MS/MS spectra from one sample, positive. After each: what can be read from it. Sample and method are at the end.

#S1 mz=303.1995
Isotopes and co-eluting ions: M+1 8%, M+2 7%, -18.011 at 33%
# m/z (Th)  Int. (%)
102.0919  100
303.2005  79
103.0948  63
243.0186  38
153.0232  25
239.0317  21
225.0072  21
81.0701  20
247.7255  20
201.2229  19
Composition C15H28NO5+; not identified further. What was isolated is the M+1 isotope of that ion. Retention time: 296 s. Collision energy 35.

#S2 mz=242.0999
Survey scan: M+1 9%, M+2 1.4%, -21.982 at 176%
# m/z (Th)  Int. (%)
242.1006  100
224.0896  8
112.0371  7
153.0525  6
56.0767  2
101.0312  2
Tentatively pantothenic acid, CC(C)(CO)C(O)C(=O)NCCC(=O)O (C9H17NO5, [M+Na]+). Likely class: Organooxygen compounds. (p = 0.63). Retention time: 296 s. Collision energy 35.
Assigned peaks: 112.0371 = C3H7NNaO2+ (C6H10O3 lost); 153.0525 = C6H10NaO3+ (C3H7NO2 lost); 224.0896 = C9H15NNaO4+ (H2O lost); 242.1006 = precursor
Chance of each structure for C9H17NO5 [M+Na]+: pantothenic acid, CC(C)(CO)C(O)C(=O)NCCC(=O)O (63%); not listed (37%)

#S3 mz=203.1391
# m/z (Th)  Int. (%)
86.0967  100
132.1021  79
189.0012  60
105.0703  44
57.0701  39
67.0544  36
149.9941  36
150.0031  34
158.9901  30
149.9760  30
Tentative composition C9H19N2O3+. The spectrum may be mixed. Retention time: 296 s. Collision energy 35.

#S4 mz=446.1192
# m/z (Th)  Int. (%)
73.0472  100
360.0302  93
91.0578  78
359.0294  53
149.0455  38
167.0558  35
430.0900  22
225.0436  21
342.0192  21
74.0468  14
Reads as siloxane background ion. (p = 0.95). Retention time: 297 s. Collision energy 35.

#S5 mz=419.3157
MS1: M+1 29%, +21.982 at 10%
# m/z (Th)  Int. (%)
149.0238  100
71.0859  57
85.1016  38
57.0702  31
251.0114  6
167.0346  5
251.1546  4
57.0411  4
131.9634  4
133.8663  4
Tentative formulas, best first: C26H43O4+ 0.90. If right, neutral C26H42O4, [M+H]+. If C26H43O4+: main product ions: 167.0346 C8H7O4+, 149.0238 C8H5O3+, 85.1016 C6H13+, 71.0859 C5H11+, 57.0702 C4H9+. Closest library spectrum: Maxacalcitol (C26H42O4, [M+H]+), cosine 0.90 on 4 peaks; too weak to name it. Retention time: 297 s. Collision energy 35.

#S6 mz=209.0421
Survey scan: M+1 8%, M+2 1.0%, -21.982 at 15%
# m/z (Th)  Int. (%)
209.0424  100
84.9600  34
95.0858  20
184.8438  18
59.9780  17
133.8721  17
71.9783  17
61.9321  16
Composition C8H10NaO5+; not identified further. This ion alone may not settle the call. Much of the strong signal is not assigned to this ion. Retention time: 297 s. Collision energy 35.

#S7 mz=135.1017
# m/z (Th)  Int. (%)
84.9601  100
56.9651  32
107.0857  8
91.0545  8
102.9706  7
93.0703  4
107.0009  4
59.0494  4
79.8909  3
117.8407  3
Tentative composition C6H15O3+. Much of the strong signal is not assigned to this ion. The spectrum may be mixed. Retention time: 298 s. Collision energy 35.

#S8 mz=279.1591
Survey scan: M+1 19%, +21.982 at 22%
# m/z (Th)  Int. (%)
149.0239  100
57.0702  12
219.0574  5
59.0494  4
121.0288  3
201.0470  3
[M+H]+ of C16H22O4; probably Dibutyl phthalate, CCCCOC(=O)c1ccccc1C(=O)OCCCC or a near isomer. (p = 0.82). Retention time: 298 s. Collision energy 35.
Assigned peaks: 57.0702 = C4H9+; 149.0239 = C8H5O3+ (C8H18O lost)
Chance of each structure for C16H22O4 [M+H]+: Dibutyl phthalate, CCCCOC(=O)c1ccccc1C(=O)OCCCC (82%); Diisobutyl phthalate, CC(C)COC(=O)c1ccccc1C(=O)OCC(C)C (6%); not listed (12%)

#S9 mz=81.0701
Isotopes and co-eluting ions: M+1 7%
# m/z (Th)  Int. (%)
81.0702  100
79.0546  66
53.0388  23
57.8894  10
Composition C6H9+; not identified further. A better scan would help confirm this. Retention time: 299 s. Collision energy 35.

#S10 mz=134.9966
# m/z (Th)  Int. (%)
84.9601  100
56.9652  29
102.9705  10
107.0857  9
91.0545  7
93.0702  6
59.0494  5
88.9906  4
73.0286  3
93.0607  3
Likely calcium adduct ion: CaC2H7O4+. (p = 0.78) The spectrum may be mixed. Retention time: 299 s. Collision energy 35.

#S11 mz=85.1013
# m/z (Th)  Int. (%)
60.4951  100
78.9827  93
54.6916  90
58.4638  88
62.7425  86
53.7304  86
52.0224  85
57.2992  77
Composition C6H13+; not identified further. May be an in-source fragment. Much of the strong signal is not assigned to this ion. The spectrum may be mixed. Retention time: 300 s. Collision energy 35.

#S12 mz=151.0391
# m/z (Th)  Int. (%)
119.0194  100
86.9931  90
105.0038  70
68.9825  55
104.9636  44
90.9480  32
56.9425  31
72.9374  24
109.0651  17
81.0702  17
Composition C8H7O3+; not identified further. This ion alone may not settle the call. Much of the strong signal is not assigned to this ion. The spectrum may be mixed. Retention time: 300 s. Collision energy 35.

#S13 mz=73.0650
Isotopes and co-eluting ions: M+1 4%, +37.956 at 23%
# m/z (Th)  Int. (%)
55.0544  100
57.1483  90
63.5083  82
Composition C4H9O+; not identified further. A better scan would help confirm this. Much of the strong signal is not assigned to this ion. Retention time: 300 s. Collision energy 35.

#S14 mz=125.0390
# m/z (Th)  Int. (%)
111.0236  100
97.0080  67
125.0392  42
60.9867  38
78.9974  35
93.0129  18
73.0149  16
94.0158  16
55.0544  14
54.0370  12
Likely aluminium adduct ion: AlC2H10O4+. (p = 0.86). Retention time: 300 s. Collision energy 35.

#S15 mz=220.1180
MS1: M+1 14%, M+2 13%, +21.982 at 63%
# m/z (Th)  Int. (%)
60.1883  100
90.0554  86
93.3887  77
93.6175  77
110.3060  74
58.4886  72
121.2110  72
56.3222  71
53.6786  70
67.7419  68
Composition C9H18NO5+; not identified further. A better scan would help confirm this. Much of the strong signal is not assigned to this ion. Retention time: 301 s. Collision energy 35.

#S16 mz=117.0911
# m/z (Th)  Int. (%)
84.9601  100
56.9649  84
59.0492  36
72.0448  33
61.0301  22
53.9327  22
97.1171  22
C6H13O2+; most likely C6H12O2 as [M+H]+. No structure assigned. Much of the strong signal is not assigned to this ion. The spectrum may be mixed. Retention time: 302 s. Collision energy 35.

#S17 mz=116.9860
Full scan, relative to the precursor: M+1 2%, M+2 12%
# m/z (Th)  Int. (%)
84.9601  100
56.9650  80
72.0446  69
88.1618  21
Reads as inorganic or metal-containing ion. (p = 0.80). Retention time: 304 s. Collision energy 35.

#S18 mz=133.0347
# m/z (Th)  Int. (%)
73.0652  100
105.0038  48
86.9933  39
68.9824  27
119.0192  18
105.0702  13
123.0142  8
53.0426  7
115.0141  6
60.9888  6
Likely magnesium adduct ion: MgC3H9O4+. (p = 0.97) The spectrum may be mixed. Retention time: 304 s. Collision energy 35.

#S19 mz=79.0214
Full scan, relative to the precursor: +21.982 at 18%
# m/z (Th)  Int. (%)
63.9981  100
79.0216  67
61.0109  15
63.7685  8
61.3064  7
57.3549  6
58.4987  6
C2H6OS, seen as [M+H]+; assigned to Dimethyl sulfoxide, C[S+](C)[O-]. (p = 0.90). Retention time: 305 s. Collision energy 35.
Assigned peaks: 61.0109 = C2H5S+ (H2O lost); 79.0216 = precursor
Chance of each structure for C2H6OS [M+H]+: Dimethyl sulfoxide, C[S+](C)[O-] (90%); not listed (10%)

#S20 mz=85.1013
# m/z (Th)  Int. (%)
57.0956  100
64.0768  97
Composition C6H13+; not identified further. May be an in-source fragment. Much of the strong signal is not assigned to this ion. The spectrum may be mixed. Retention time: 305 s. Collision energy 35.

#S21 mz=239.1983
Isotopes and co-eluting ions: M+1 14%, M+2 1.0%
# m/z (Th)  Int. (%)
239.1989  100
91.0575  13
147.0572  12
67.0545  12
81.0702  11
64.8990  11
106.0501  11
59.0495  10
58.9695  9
Composition C13H28NaO2+; not identified further. This ion alone may not settle the call. Retention time: 305 s. Collision energy 35.

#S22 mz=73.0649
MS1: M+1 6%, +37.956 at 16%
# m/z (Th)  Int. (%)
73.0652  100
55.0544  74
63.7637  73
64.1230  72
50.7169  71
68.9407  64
Composition C4H9O+; not identified further. Much of the strong signal is not assigned to this ion. Retention time: 307 s. Collision energy 35.

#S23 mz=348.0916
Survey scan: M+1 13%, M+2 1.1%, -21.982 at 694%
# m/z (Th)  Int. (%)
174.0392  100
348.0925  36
Tentative composition C12H15N5NaO6+. This ion alone may not settle the call. (p = 0.85). Retention time: 307 s. Collision energy 35.
Assigned peaks: 174.0392 = C5H5N5NaO+ (C7H10O5 lost); 348.0925 = precursor

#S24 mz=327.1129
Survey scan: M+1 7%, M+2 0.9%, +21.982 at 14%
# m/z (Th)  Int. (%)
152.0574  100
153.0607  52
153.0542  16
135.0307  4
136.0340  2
Tentative composition C12H16N5O6+. What was isolated is the M+1 isotope of that ion. (p = 0.85). Retention time: 307 s. Collision energy 35.

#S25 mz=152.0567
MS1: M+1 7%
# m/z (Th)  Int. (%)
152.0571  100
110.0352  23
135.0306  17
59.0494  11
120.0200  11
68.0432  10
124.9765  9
Composition C5H6N5O+; not identified further. Retention time: 308 s. Collision energy 35.

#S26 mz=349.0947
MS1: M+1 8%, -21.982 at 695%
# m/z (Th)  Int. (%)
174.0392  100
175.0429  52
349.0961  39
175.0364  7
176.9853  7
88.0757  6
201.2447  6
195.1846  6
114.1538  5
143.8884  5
By mass alone: 88.0757 C4H10NO+. Tentative formulas, best first: C13H18N4NaO4S+ 0.14. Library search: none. Retention time: 308 s. Collision energy 35.

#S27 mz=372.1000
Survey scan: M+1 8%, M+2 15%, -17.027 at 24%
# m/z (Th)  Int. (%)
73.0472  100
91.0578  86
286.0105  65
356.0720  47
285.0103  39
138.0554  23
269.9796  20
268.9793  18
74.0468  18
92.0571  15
By mass alone: 138.0554 C7H8NO2+. No formula scored well. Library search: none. Retention time: 310 s. Collision energy 35.

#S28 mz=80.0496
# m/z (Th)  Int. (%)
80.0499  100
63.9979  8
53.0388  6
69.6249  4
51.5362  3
Tentative composition C5H6N+. Retention time: 310 s. Collision energy 35.

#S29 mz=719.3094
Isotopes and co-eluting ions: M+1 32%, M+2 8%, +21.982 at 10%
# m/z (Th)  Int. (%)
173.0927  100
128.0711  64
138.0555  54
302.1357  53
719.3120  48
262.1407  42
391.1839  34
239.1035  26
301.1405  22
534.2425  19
C29H47N6O15+; most likely C29H46N6O15 as [M+H]+. No structure assigned. Likely class: Carboxylic acids and derivatives. (p = 0.83). Retention time: 311 s. Collision energy 35.
Assigned peaks: 128.0711 = C6H10NO2+; 138.0555 = C7H8NO2+; 173.0927 = C7H13N2O3+; 239.1035 = C11H15N2O4+; 262.1407 = C10H20N3O5+; 301.1405 = C13H21N2O6+; 302.1357 = C12H20N3O6+; 719.3120 = precursor
Chance of each structure: CC(=O)NC1C(O)OC(CO)C(O)C1OC(C)C(=O)NC(C)C(=O)NC(CCC(=O)NC(CCCC(N)C(=O)O)C(=O)NC(C)C(=O)O)C(=O)O as [M+H-H2O]+ (6%); CC(=O)NC1C2OCC(O2)C(O)C1OC(C)C(=O)NC(C)C(=O)NC(CCC(=O)NC(CCCC(N)C(=O)O)C(=O)NC(C)C(=O)O)C(=O)O as [M+H]+ (in silico) (6%); CC(=O)NC1C2OCC(O2)C(O)C1OC(C)C(=O)NC(C)C(=O)NC(CCC(=O)O)C(=O)NC(CCCC(N)C(=O)O)C(=O)NC(C)C(=O)O as [M+H]+ (3%); not listed (85%)

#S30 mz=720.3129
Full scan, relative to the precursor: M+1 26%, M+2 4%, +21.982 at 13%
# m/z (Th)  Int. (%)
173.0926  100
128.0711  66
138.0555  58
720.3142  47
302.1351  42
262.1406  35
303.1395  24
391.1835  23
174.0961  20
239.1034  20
C29H47N6O15+; most likely C29H46N6O15 as [M+H]+. No structure assigned. What was isolated is the M+1 isotope of that ion. (p = 0.77). Retention time: 311 s. Collision energy 35.

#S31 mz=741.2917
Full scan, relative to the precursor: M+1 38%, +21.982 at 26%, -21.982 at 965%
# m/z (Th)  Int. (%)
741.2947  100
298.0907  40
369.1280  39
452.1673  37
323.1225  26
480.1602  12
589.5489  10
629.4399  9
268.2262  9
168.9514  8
C29H46N6NaO15+; most likely C29H46N6O15 as [M+Na]+. No structure assigned. This ion alone may not settle the call. (p = 0.77). Retention time: 312 s. Collision energy 35.
Assigned peaks: 268.2262 = C14H31NNaO2+; 298.0907 = C11H17NNaO7+; 323.1225 = C13H20N2NaO6+; 741.2947 = precursor

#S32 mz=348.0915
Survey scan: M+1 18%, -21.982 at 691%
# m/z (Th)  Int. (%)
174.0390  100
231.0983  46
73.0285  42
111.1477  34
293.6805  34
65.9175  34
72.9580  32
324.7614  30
Tentative composition C12H15N5NaO6+. This ion alone may not settle the call. (p = 0.85). Retention time: 314 s. Collision energy 35.
Assigned peaks: 73.0285 = C3H5O2+; 231.0983 = C9H15N2O5+ (C3N3NaO lost)

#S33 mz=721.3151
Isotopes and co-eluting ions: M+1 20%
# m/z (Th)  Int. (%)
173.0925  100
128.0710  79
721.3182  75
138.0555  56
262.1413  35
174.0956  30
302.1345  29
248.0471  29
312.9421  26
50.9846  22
By mass alone: 173.0925 C7H13N2O3+, 138.0555 C7H8NO2+, 128.0710 C6H10NO2+. No formula scored well. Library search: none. Retention time: 314 s. Collision energy 35.

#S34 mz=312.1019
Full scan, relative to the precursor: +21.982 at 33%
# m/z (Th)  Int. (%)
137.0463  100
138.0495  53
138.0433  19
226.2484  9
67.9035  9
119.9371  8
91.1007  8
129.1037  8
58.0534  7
C12H15N4O6+; most likely C12H14N4O6 as [M+H]+. No structure assigned. Likely class: Purine nucleosides. What was isolated is the M+1 isotope of that ion. (p = 0.93). Retention time: 314 s. Collision energy 35.

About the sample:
Sample origin: Vibrio cholerae
Mass spectrometer: Thermo Fusion Orbitrap
Study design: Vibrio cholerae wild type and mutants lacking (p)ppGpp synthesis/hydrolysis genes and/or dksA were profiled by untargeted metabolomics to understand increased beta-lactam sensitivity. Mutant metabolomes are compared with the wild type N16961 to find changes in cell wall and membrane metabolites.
Material: bacterial cells
Method: rp pos
Strain: N16961 background
Sample: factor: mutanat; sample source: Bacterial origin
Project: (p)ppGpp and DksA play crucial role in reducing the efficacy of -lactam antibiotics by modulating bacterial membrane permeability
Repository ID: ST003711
